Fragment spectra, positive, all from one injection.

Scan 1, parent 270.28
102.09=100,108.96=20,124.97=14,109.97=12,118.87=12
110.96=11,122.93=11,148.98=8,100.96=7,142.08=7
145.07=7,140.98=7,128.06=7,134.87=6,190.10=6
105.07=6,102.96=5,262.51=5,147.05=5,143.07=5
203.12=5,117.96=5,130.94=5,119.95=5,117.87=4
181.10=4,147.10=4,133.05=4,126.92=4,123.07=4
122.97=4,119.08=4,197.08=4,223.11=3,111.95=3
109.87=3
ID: Best ion formula, uncertain: C17H36NO+. Another ion of the same compound would help confirm this. tR 2057 s.

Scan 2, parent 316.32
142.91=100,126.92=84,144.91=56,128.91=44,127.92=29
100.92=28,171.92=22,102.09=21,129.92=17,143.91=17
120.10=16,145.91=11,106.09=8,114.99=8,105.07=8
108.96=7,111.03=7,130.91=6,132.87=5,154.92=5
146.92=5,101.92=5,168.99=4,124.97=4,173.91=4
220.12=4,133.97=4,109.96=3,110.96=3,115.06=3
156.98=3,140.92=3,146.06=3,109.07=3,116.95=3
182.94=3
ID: Best ion formula, uncertain: C19H42NO2+. This scan alone may not settle the call. tR 2059 s.

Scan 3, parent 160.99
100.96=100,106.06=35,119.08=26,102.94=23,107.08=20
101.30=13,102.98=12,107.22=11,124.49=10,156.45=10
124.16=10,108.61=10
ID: Reads as inorganic or metal-containing ion. This scan alone may not settle the call. tR 2112 s.

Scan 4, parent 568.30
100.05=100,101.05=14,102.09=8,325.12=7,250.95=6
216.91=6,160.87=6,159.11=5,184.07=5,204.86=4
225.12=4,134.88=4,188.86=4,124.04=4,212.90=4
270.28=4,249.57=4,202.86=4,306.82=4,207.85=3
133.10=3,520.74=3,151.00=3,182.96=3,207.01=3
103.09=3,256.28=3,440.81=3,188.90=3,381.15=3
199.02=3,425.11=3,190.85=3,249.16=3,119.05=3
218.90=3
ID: Best ion formula, uncertain: C26H42N5O9+. This spectrum alone may not be enough to confirm it. tR 2130 s.

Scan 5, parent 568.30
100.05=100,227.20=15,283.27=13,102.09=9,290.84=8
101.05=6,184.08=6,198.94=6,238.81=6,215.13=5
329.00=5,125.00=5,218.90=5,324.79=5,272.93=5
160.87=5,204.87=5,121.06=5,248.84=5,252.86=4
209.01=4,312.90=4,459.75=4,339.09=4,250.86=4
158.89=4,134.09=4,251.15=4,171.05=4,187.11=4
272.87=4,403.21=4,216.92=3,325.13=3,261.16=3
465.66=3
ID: Best ion formula, uncertain: C26H42N5O9+. This spectrum alone may not be enough to confirm it. tR 2136 s.

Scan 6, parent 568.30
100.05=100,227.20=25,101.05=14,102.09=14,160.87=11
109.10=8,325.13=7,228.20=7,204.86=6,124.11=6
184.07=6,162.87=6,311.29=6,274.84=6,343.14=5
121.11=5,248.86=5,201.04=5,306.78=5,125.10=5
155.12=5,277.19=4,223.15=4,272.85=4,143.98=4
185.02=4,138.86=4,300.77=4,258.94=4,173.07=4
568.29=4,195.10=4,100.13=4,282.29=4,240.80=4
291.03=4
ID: Best ion formula, uncertain: C25H46NO13+. This spectrum alone may not be enough to confirm it. tR 2140 s.

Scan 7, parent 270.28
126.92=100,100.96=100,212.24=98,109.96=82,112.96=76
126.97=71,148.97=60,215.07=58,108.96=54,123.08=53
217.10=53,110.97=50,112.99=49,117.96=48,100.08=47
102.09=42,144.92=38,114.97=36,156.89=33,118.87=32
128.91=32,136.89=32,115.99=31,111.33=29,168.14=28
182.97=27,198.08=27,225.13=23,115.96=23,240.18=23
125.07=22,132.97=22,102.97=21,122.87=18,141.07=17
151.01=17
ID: Best ion formula, uncertain: C17H36NO+. Another ion of the same compound would help confirm this. tR 2168 s.

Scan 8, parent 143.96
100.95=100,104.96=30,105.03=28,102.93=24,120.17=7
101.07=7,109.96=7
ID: Reads as inorganic or metal-containing ion. This scan alone may not settle the call. tR 2241 s.

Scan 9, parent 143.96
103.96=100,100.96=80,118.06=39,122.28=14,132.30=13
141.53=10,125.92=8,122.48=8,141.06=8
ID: Reads as inorganic or metal-containing ion. This scan alone may not settle the call. tR 2269 s.

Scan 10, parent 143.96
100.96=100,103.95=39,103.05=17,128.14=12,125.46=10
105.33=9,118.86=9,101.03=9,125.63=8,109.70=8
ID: Reads as inorganic or metal-containing ion. This scan alone may not settle the call. tR 2275 s.

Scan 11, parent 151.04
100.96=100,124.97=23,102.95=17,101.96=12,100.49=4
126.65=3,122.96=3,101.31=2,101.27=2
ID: Reads as inorganic or metal-containing ion. This scan alone may not settle the call. tR 2279 s.

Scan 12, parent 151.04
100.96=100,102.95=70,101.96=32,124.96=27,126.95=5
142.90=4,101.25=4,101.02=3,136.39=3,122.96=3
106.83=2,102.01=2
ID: Reads as inorganic or metal-containing ion. This scan alone may not settle the call. tR 2285 s.

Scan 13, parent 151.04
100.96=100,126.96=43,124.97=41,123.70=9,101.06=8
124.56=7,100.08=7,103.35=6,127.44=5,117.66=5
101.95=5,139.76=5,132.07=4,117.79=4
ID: Reads as inorganic or metal-containing ion. This scan alone may not settle the call. tR 2295 s.

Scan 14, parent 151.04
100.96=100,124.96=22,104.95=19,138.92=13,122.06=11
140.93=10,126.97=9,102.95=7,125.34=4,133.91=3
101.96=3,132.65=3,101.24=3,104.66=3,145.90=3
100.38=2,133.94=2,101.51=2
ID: Reads as inorganic or metal-containing ion. This scan alone may not settle the call. tR 2306 s.

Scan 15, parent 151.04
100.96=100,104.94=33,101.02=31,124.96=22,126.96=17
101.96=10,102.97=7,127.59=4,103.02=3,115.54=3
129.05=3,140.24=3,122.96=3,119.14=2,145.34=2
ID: Reads as inorganic or metal-containing ion. This scan alone may not settle the call. tR 2312 s.

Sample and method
Instrument: 6530 QTOF/MS
Run type: blank
Dataset: sildenafil citrate in vitro metabolism data at human, rat, mouse, monkey, dog microsome
Accession: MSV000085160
